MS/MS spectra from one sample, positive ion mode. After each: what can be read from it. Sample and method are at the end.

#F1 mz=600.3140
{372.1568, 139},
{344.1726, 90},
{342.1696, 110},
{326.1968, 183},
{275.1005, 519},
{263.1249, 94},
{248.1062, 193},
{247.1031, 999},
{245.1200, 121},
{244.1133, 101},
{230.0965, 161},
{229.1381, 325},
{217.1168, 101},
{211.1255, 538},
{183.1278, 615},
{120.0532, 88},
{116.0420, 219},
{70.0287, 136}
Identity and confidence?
By mass alone: 70.0287 C3H4NO+. Retention 3.6 min.

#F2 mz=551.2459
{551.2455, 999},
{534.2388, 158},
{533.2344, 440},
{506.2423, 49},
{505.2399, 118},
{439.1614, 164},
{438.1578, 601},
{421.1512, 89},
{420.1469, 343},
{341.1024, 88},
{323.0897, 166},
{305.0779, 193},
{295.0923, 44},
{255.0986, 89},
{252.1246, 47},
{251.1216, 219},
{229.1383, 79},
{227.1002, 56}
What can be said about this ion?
Losses from the precursor: H2O to 533.2344, CH2O2 to 505.2399. Retention 3.7 min.

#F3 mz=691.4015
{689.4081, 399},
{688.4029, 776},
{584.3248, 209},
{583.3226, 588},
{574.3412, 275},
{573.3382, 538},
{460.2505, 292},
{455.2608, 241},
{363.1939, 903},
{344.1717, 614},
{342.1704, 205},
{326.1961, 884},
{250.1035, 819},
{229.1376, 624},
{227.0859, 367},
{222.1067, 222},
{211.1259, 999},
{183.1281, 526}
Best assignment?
No confident match or formula. Retention 3.8 min.

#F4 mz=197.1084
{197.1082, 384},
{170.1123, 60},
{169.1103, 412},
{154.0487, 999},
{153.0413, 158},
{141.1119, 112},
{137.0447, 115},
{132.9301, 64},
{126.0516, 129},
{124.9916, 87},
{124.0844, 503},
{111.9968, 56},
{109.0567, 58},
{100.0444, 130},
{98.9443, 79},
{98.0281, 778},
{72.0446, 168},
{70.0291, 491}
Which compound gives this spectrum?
No annotation. Retention 3.9 min.

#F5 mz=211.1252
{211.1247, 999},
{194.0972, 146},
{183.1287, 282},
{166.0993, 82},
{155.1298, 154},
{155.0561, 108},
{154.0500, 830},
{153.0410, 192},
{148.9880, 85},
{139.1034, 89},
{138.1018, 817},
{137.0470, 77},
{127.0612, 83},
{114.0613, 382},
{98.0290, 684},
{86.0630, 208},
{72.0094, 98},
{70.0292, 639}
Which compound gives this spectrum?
Losses from the precursor: NH3 to 194.0972, CO to 183.1287. Retention 3.9 min.

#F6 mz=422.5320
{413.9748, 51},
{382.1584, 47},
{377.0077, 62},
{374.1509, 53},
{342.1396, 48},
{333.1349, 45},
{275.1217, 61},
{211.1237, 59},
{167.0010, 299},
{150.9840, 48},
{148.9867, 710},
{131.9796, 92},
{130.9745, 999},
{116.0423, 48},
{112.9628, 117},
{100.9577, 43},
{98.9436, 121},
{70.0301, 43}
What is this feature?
Likely inorganic or metal-containing ion. Estimated probability 0.80. Retention 4.0 min.

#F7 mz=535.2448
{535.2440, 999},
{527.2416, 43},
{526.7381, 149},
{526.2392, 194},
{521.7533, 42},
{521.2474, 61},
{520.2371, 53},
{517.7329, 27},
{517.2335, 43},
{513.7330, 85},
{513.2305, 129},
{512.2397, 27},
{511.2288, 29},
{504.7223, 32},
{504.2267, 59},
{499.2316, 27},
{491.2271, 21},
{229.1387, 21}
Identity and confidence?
Losses from the precursor: H2O to 517.2335. Retention 4.1 min.

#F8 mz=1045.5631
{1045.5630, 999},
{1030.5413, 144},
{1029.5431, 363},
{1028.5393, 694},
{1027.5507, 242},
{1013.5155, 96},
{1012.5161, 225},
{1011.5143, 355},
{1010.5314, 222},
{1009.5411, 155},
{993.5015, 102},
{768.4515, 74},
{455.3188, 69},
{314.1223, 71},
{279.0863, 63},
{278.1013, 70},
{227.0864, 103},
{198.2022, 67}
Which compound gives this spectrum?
Losses from the precursor: H2O to 1027.5507, 2 H2O to 1009.5411. Retention 4.2 min.

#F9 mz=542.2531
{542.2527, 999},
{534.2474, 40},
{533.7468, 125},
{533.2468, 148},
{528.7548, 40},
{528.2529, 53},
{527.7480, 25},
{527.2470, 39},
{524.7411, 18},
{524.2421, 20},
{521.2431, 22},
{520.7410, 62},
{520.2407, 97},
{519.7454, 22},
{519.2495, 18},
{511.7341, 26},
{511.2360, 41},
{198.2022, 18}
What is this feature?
Losses from the precursor: H2O to 524.2421. Retention 4.2 min.

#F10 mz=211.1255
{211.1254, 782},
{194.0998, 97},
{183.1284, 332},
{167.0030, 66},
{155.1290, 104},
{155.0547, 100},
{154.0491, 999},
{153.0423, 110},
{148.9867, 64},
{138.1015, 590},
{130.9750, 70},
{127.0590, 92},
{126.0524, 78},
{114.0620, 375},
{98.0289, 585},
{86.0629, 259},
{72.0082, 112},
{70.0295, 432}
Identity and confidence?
No confident match or formula. Retention 4.4 min.

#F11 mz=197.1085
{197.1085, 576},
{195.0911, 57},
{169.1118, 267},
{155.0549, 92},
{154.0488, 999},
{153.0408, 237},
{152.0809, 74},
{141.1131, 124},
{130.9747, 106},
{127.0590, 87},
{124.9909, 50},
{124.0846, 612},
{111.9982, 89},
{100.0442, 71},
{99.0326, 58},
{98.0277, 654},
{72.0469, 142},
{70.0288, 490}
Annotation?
Not annotated. Retention 4.5 min.

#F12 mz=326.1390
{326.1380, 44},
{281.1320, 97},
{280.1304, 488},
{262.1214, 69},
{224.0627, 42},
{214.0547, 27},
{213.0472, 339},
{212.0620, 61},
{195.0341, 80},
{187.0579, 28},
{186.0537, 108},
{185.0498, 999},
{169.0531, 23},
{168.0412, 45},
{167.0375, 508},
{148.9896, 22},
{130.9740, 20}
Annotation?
Ion C19H20NO4+, likely [M+H]+ of C19H19NO4; structure open. Some main peaks are unassigned, so the spectrum may be mixed. Retention 4.6 min.

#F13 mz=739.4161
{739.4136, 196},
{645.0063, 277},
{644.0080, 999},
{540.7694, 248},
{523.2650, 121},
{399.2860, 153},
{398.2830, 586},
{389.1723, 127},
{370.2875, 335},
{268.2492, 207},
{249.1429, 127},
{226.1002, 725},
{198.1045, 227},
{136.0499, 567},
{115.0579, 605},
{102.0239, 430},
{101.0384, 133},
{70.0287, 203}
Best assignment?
By mass alone: 101.0384 C8H5+, 70.0287 C3H4NO+. Retention 4.8 min.

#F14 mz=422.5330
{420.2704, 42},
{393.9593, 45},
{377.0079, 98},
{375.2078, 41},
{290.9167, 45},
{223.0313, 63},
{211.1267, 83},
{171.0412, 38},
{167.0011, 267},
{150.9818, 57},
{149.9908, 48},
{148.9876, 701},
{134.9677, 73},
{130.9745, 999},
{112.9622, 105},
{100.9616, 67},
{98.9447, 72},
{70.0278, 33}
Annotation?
Likely inorganic or metal-containing ion. Estimated probability 0.80. Retention 4.8 min.

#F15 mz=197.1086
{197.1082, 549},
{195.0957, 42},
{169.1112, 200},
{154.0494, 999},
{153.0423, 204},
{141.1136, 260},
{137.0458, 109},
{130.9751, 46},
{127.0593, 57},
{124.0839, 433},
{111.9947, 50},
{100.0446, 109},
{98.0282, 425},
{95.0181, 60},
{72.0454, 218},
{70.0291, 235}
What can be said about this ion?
Not annotated. Retention 5.1 min.

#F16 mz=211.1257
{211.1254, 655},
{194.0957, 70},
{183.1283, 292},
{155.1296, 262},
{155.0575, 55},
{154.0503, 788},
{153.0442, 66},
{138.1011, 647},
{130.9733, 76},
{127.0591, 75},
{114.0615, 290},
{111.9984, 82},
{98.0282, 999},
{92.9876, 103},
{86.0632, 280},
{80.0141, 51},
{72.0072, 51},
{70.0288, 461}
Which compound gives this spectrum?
Unknown. Retention 5.1 min.

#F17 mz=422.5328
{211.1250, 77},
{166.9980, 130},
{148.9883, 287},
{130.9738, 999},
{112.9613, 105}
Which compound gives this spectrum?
Likely inorganic or metal-containing ion. Estimated probability 0.80. Retention 5.5 min.

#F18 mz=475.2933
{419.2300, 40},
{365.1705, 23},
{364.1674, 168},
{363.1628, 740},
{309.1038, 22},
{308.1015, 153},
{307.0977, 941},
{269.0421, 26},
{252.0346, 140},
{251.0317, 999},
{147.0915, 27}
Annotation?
Ion formula probably C26H35N8O+. Another ion of the same compound would help confirm this. Some main peaks are unassigned, so the spectrum may be mixed. Retention 5.7 min.

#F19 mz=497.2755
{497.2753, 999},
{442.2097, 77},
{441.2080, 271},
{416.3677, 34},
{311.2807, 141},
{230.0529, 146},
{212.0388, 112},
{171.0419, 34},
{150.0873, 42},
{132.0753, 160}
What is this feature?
Ion formula probably C27H37N4O5+. A better scan would help confirm this. Retention 5.7 min.

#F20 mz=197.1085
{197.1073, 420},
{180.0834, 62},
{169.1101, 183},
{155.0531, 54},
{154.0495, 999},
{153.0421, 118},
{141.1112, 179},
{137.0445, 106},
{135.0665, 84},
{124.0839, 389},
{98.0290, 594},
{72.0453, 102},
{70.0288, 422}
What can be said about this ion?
Not annotated. Retention 5.8 min.

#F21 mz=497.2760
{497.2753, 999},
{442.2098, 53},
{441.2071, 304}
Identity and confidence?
Ion formula probably C27H37N4O5+. A better scan would help confirm this. Retention 5.9 min.

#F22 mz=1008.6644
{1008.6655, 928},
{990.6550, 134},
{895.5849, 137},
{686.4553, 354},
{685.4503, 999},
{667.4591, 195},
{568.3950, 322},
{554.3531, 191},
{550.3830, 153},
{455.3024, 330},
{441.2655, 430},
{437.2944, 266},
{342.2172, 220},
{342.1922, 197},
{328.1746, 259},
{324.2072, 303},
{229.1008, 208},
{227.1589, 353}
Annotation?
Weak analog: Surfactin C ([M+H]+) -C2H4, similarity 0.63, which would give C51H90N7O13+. Retention 6.0 min.

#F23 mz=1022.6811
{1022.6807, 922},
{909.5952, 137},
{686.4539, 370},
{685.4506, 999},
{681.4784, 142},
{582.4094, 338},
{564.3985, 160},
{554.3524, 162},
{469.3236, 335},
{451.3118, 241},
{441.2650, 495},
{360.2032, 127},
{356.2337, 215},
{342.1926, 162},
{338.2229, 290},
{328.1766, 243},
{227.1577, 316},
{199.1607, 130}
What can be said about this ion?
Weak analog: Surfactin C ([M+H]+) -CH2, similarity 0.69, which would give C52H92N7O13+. Retention 6.1 min.

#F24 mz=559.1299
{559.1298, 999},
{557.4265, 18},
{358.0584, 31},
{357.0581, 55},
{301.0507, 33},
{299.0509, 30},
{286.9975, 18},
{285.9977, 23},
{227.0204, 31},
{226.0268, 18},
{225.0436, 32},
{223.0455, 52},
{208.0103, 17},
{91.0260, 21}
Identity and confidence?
Ion formula probably C26H25ClN6NaO3S+. A better scan would help confirm this. Estimated probability 0.69. Retention 6.2 min.
Annotated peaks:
91.0260 = C3H4N2Na+
285.9977 = C9H4ClN6NaO2+•
559.1298 = C26H25ClN6NaO3S+ (precursor)
Candidates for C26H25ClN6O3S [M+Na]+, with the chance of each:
N#CCCN(C1CCCC1)S(=O)(=O)c1ccc(Nc2ncc3c(n2)-c2ccc(Cl)cc2NC(=O)C3)cc1, p=0.08
[C-]#[N+]CCN(C1CCCC1)S(=O)(=O)c1ccc(Nc2ncc3c(n2)-c2ccc(Cl)cc2NC(=O)C3)cc1, p=0.03
other, p=0.89

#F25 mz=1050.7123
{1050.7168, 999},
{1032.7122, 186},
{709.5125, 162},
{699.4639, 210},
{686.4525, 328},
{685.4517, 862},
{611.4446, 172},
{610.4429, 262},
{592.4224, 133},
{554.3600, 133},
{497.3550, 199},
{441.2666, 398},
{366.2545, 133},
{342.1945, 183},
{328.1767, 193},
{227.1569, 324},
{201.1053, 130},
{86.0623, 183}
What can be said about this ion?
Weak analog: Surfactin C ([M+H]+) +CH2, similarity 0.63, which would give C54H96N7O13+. Retention 6.4 min.

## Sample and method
Organism listed for the study: Skin microbe isolates
Acquired on: impact HD
Sample: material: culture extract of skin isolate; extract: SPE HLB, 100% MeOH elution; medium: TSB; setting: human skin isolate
Title: Human Skin Microbiome Isolates
MassIVE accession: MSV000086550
